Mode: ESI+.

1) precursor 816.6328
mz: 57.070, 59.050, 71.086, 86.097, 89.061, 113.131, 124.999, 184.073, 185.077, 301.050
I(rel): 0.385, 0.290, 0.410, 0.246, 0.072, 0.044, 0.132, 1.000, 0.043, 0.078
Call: Small ions: 71.086 C5H11+, 59.050 C3H7O+, 57.070 C4H9+.

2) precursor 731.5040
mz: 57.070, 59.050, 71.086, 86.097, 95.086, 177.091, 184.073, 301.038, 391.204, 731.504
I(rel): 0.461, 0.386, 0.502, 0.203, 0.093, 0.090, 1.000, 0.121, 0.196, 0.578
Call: Small ions: 71.086 C5H11+, 59.050 C3H7O+, 57.070 C4H9+.

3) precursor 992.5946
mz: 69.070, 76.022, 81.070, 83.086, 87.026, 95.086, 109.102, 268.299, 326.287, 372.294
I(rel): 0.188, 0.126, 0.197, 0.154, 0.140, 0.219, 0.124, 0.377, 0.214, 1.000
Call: Small ions: 95.086 C7H11+, 81.070 C6H9+, 69.070 C5H9+.

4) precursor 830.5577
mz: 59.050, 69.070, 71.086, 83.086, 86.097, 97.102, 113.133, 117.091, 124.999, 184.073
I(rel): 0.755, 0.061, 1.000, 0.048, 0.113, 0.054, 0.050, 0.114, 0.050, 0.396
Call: Small ions: 117.091 C6H13O2+, 86.097 C5H12N+, 71.086 C5H11+.

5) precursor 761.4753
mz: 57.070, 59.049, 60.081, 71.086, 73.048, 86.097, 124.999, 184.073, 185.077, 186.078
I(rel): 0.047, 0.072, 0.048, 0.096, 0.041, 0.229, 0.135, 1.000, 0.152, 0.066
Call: Small ions: 86.097 C5H12N+, 71.086 C5H11+, 59.049 C3H7O+.

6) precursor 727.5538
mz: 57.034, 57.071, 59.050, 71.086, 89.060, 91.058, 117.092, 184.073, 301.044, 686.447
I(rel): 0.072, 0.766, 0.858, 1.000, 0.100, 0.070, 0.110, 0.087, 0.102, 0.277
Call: Small ions: 71.086 C5H11+, 59.050 C3H7O+, 57.071 C4H9+.

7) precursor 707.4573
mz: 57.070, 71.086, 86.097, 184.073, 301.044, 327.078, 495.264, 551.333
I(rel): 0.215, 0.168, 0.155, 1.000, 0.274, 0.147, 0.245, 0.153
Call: Small ions: 86.097 C5H12N+, 71.086 C5H11+, 57.070 C4H9+.

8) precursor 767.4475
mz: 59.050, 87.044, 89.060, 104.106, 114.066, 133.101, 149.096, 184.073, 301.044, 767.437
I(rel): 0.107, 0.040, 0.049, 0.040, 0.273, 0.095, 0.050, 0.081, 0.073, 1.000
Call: Small ions: 133.101 C10H13+, 114.066 C4H8N3O+, 59.050 C3H7O+.

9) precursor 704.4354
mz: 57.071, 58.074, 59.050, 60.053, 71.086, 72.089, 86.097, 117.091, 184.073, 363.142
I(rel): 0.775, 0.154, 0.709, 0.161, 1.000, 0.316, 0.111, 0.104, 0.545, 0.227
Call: Small ions: 71.086 C5H11+, 59.050 C3H7O+, 57.071 C4H9+.

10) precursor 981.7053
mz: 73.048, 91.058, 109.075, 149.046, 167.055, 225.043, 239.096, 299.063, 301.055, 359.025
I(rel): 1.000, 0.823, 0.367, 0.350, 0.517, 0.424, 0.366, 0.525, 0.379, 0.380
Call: Not annotated.

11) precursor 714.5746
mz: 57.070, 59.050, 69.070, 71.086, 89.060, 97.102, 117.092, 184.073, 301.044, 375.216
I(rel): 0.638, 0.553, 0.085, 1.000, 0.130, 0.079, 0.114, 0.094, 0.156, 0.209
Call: C37H80NO11+; most likely C37H76O11 as [M+NH4]+. No structure assigned. Class: Organooxygen compounds.

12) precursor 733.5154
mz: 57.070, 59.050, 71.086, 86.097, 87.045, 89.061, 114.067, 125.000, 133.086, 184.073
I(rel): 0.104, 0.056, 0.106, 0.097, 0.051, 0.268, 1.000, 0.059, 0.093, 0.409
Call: Small ions: 86.097 C5H12N+, 71.086 C5H11+, 57.070 C4H9+.

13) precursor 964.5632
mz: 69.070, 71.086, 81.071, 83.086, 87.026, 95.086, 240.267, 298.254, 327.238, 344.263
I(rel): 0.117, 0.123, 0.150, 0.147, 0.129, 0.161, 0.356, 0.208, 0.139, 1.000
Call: Small ions: 95.086 C7H11+, 83.086 C6H11+, 81.071 C6H9+.

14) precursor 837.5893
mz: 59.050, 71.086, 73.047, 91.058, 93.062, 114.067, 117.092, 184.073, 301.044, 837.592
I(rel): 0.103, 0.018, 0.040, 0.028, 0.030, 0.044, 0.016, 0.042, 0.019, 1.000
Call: Small ions: 117.092 C6H13O2+, 71.086 C5H11+, 59.050 C3H7O+.

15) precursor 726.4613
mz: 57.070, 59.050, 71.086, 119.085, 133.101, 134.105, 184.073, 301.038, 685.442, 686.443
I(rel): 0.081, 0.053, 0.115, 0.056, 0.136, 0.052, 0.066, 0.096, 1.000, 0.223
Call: Small ions: 133.101 C10H13+, 71.086 C5H11+, 57.070 C4H9+.

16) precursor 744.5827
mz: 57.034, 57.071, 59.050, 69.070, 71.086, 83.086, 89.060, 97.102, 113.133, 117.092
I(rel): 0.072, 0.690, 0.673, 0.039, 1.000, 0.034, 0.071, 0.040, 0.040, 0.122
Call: Best ion formula, uncertain: C38H82NO12+.

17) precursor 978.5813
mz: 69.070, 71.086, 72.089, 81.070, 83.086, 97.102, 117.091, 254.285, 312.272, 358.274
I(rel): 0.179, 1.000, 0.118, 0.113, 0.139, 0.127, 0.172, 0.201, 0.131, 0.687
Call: Small ions: 117.091 C6H13O2+, 71.086 C5H11+, 69.070 C5H9+.

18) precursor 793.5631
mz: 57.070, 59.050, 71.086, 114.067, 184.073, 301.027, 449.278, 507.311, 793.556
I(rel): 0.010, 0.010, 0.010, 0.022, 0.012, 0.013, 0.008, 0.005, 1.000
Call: Small ions: 71.086 C5H11+, 59.050 C3H7O+, 57.070 C4H9+.

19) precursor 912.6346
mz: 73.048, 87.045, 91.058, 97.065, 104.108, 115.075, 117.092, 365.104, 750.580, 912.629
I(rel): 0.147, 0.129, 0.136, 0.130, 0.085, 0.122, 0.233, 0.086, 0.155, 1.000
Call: Small ions: 117.092 C6H13O2+, 97.065 C6H9O+, 87.045 C4H7O2+.

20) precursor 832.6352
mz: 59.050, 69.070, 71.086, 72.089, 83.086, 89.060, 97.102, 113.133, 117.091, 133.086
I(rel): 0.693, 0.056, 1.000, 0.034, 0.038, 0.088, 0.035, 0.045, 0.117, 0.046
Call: Small ions: 117.091 C6H13O2+, 71.086 C5H11+, 59.050 C3H7O+.

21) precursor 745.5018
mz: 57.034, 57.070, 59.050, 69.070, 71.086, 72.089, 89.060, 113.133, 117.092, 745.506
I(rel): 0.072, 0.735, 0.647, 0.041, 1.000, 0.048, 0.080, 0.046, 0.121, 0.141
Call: Small ions: 71.086 C5H11+, 59.050 C3H7O+, 57.070 C4H9+. Tentative formulas, best first: C40H74O10P+, score 0.49; C47H69O7+, score 0.32.

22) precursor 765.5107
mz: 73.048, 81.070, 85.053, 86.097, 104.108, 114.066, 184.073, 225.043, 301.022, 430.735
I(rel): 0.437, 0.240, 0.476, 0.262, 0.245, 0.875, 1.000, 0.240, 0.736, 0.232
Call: Small ions: 114.066 C4H8N3O+, 104.108 C5H14NO+, 86.097 C5H12N+.

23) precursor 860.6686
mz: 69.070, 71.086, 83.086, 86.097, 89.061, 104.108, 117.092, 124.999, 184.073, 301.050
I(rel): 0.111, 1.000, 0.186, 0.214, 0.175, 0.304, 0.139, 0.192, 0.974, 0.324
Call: Small ions: 104.108 C5H14NO+, 86.097 C5H12N+, 71.086 C5H11+.

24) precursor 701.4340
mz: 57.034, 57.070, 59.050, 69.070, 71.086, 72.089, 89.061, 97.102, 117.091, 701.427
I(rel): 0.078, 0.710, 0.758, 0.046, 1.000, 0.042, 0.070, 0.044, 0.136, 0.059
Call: Small ions: 71.086 C5H11+, 59.050 C3H7O+, 57.070 C4H9+. Tentative formulas, best first: C51H57O2+, score 0.10.

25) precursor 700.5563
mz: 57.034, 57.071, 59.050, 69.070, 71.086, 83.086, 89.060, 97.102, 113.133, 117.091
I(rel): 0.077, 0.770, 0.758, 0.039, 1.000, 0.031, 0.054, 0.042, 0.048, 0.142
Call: C36H78NO11+; most likely C36H74O11 as [M+NH4]+. No structure assigned. Class: Organooxygen compounds.

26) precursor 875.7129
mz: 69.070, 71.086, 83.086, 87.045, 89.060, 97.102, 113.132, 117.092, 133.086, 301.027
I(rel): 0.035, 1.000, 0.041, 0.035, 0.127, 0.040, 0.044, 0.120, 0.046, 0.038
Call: Best ion formula, uncertain: C55H96NaO6+.

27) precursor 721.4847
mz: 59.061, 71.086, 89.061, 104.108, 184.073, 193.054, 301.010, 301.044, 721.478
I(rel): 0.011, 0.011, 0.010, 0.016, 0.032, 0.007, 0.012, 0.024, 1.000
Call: Small ions: 104.108 C5H14NO+, 71.086 C5H11+, 59.061 C2H7N2+.

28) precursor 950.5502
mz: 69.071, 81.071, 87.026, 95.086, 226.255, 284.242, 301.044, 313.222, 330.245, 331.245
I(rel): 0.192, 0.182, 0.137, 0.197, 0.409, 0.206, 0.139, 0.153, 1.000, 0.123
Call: Small ions: 95.086 C7H11+, 81.071 C6H9+, 69.071 C5H9+.

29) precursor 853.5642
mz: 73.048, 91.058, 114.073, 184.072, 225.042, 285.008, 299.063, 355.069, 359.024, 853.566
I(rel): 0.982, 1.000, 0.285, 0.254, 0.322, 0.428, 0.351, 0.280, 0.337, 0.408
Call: Likely siloxane background ion.

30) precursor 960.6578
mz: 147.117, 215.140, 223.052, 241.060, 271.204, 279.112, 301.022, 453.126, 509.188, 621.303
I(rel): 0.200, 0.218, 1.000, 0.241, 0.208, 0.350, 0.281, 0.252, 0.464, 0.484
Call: Small ions: 147.117 C11H15+.

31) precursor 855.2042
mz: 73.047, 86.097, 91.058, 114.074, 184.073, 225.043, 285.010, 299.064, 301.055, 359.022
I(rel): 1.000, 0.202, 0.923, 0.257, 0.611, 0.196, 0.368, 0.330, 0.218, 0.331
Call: Small ions: 86.097 C5H12N+.

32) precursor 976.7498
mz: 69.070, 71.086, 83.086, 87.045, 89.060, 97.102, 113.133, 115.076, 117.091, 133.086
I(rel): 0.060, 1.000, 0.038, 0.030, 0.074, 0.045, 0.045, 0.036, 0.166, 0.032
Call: Small ions: 117.091 C6H13O2+, 89.060 C4H9O2+, 71.086 C5H11+.

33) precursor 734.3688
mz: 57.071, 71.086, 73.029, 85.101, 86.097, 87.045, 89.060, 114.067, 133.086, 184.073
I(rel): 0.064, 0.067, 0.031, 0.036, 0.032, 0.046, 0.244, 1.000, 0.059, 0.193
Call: Best ion formula, uncertain: C34H52N7O11+. The call may need more than this one scan.

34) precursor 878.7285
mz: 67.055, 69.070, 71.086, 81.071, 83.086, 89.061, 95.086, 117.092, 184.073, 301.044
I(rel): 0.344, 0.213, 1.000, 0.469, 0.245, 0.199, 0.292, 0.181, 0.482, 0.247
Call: Small ions: 95.086 C7H11+, 71.086 C5H11+, 67.055 C5H7+.

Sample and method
Species named by the depositors: Rattus norvegicus
Instrument: Thermo Q Exactive HF-X Orbitrap
This injection: method: positive ion mode, reversed phase HSS T3; material: Rat H9C2 cell line; chromatography: Reversed phase; ACQUITY UPLC HSS T3 (100 x 2.1mm,1.8um)
Dataset: The metabolic effects of succinylation and desuccinylation of HADHB at lysine 292
Accession: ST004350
